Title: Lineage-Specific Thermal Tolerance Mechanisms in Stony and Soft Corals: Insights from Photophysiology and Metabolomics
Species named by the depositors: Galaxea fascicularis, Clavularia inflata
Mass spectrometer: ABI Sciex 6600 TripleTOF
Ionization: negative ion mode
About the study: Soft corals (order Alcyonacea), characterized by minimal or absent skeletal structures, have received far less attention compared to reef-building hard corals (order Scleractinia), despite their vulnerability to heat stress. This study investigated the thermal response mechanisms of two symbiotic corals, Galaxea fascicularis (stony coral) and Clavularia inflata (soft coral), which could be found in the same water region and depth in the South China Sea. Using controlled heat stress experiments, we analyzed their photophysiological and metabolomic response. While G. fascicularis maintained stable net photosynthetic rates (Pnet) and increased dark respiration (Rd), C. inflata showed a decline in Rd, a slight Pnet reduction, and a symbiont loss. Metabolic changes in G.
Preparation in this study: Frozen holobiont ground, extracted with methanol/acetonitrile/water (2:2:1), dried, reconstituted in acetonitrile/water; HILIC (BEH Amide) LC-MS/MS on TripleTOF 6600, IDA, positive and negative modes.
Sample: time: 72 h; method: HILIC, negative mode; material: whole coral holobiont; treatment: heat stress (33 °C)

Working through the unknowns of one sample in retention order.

spec = Spectrum(spectrumId="S1", selectedIonMz=127.0508, rtS=366, collisionEnergy=30, peaks=[(44.9985,999,"CHO2-"),(41.9986,483,"CNO-"),(59.0154,286)])
-> Likely formula C5H8N2O2 ([M-H]-, ion C5H7N2O2-).

spec = Spectrum(spectrumId="S2", selectedIonMz=167.0436, rtS=366, collisionEnergy=30, peaks=[(82.9742,999,"CNaO3-"),(59.9855,558),(148.9755,502),(100.0377,480,"C2H7NNaO2-"),(41.9995,444,"CNO- cyanate"),(60.9931,401,"CHO3-"),(120.9417,377),(59.0122,211),(128.0392,155)])
-> [M+Na-2H]- of C5H10N2O3, probably Glutamine, NC(=O)CCC(N)C(=O)O. Class: Carboxylic acids and derivatives. Another ion of the same compound would help confirm this.

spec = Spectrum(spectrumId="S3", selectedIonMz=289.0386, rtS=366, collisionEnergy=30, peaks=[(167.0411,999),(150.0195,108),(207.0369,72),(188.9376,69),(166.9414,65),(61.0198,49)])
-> Reads as inorganic or metal-containing ion. A better scan would help confirm this.

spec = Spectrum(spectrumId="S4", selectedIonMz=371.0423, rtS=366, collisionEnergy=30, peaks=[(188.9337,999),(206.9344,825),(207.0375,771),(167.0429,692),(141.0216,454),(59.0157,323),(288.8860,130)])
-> Reads as inorganic or metal-containing ion. A better scan would help confirm this.

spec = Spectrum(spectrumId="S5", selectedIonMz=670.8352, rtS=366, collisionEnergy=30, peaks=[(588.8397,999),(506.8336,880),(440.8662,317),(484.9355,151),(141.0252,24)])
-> Reads as inorganic or metal-containing ion.

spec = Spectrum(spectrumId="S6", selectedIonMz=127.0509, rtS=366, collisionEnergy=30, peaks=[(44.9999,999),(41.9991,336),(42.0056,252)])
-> Composition C5H7N2O2-; not identified further. A better scan would help confirm this. Some main peaks are unassigned, so the spectrum may be mixed.

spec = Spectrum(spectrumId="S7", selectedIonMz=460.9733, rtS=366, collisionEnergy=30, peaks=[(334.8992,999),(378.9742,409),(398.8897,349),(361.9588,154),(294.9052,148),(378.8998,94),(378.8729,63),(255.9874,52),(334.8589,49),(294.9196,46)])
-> Reads as inorganic or metal-containing ion.

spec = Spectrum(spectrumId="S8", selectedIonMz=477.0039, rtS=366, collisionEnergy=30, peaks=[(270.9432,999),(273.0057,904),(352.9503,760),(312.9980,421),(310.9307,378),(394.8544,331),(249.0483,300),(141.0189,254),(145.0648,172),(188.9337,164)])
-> Reads as inorganic or metal-containing ion. A better scan would help confirm this.

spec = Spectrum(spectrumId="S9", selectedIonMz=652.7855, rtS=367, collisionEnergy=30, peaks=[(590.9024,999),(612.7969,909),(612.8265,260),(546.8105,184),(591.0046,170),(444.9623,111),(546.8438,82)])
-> Reads as inorganic or metal-containing ion. A better scan would help confirm this.

spec = Spectrum(spectrumId="S10", selectedIonMz=203.1033, rtS=367, collisionEnergy=30, peaks=[(59.0140,999,"C2H3O2-"),(61.9914,134),(139.0870,133,"C7H11N2O-")])
-> Best ion formula, uncertain: C8H15N2O4-. The spectrum may be mixed.
Ranked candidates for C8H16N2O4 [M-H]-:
- N(6)-acetyl-N(6)-hydroxy-lysine, CC(=O)N(O)CCCCC(N)C(=O)O (25%)
- none of these (75%)

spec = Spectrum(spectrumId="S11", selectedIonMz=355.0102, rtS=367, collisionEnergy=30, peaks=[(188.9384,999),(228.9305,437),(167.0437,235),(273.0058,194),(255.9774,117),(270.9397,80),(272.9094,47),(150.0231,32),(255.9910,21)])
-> Reads as inorganic or metal-containing ion.

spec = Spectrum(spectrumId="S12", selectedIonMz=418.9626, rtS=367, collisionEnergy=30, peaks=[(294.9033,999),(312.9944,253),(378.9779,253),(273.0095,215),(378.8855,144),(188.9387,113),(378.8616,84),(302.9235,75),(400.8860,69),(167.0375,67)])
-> Reads as inorganic or metal-containing ion. A better scan would help confirm this.

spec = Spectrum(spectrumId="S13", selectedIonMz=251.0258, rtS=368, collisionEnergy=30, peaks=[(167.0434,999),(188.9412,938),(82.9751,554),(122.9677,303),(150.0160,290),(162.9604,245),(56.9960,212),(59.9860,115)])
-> Reads as inorganic or metal-containing ion.

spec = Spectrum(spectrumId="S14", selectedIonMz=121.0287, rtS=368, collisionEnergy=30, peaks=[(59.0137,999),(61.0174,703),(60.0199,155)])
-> Likely formula C7H6O2 ([M-H]-, ion C7H5O2-).

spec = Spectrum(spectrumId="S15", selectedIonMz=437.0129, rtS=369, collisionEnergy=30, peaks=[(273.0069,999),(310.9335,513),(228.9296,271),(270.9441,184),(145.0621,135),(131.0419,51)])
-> Reads as inorganic or metal-containing ion.

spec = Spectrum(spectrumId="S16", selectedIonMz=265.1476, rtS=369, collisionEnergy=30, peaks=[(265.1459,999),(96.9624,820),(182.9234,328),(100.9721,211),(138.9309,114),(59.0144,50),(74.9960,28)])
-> Composition C12H25O4S-; not identified further. A better scan would help confirm this. Some main peaks are unassigned, so the spectrum may be mixed.

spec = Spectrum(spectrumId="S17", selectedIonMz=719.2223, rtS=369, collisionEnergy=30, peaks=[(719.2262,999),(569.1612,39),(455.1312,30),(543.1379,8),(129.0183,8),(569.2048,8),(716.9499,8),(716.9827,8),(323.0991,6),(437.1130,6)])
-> Best ion formula, uncertain: C27H43O22-. A better scan would help confirm this.

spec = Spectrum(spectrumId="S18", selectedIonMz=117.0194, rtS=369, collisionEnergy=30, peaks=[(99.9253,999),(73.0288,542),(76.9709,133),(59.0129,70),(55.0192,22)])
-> [M-H]- of C4H6O4, probably Succinic acid, O=C(O)CCC(=O)O. Some main peaks are unassigned, so the spectrum may be mixed.

spec = Spectrum(spectrumId="S19", selectedIonMz=177.0404, rtS=370, collisionEnergy=30, peaks=[(75.0087,999,"C2H3O3-"),(76.9702,51),(72.9913,22)])
-> Tentatively Succinic acid, O=C(O)CCC(=O)O (C4H6O4, [M+CH3COO]-). Another ion of the same compound would help confirm this.

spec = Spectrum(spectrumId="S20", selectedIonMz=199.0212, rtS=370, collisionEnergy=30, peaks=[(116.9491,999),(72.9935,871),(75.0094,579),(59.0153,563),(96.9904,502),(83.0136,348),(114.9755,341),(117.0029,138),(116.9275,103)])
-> By mass alone: 83.0136 C4H3O2-, 75.0094 C2H3O3-, 72.9935 C2HO3-.

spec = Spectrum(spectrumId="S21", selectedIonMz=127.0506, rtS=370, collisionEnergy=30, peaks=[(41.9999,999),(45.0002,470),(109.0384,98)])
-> Composition C5H7N2O2-; not identified further. A better scan would help confirm this.

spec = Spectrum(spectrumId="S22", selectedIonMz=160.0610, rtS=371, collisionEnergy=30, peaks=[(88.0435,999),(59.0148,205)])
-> Likely formula C6H11NO4 ([M-H]-, ion C6H10NO4-). Some main peaks are unassigned, so the spectrum may be mixed.

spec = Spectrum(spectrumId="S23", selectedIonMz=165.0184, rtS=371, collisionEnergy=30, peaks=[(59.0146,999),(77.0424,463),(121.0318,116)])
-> Composition C8H5O4-; not identified further. A better scan would help confirm this. The spectrum may be mixed.

spec = Spectrum(spectrumId="S24", selectedIonMz=202.0711, rtS=371, collisionEnergy=30, peaks=[(59.0134,999,"C2H3O2-"),(60.0176,238),(74.0267,144)])
-> Likely formula C8H13NO5 ([M-H]-, ion C8H12NO5-). A better scan would help confirm this. The spectrum may be mixed.

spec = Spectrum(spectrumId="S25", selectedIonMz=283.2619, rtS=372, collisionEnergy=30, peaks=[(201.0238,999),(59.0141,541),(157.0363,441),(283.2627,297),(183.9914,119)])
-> Composition C18H35O2-; not identified further. A better scan would help confirm this. Some main peaks are unassigned, so the spectrum may be mixed. The spectrum may be mixed.

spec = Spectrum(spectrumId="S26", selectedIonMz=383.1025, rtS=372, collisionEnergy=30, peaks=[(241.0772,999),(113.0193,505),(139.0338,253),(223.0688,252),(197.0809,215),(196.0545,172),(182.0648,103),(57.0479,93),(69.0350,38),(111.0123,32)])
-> Candidate ion formulas, none certain: C18H18F3N2O2S- (90% of fragment height).

spec = Spectrum(spectrumId="S27", selectedIonMz=202.0713, rtS=372, collisionEnergy=30, peaks=[(59.0149,999,"C2H3O2-"),(74.0246,316,"C2H4NO2-"),(60.0210,131)])
-> Likely formula C8H13NO5 ([M-H]-, ion C8H12NO5-). A better scan would help confirm this.

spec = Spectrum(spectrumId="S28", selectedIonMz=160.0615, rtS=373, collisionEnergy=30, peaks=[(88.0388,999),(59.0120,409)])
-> Composition C6H10NO4-; not identified further. A better scan would help confirm this. Some main peaks are unassigned, so the spectrum may be mixed.

spec = Spectrum(spectrumId="S29", selectedIonMz=165.0401, rtS=373, collisionEnergy=30, peaks=[(59.0142,999,"C2H3O2-"),(121.0288,342),(77.0395,68)])
-> Composition C5H9O6-; not identified further.
Ranked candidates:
- Xylonic acid, O=C(O)C(O)C(O)C(O)CO as [M-H]- (8%)
- Xylan,Birch, OC1OC(O)C(O)C(O)C1O as [M-H]- (5%)
- Glycolaldehyde dimer, OC1COC(O)CO1 as [M+HCOO]- (3%)
- none of these (84%)

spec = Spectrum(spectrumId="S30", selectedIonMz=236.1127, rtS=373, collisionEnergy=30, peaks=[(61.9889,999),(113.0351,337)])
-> Best ion formula, uncertain: C9H18NO6-. A better scan would help confirm this.
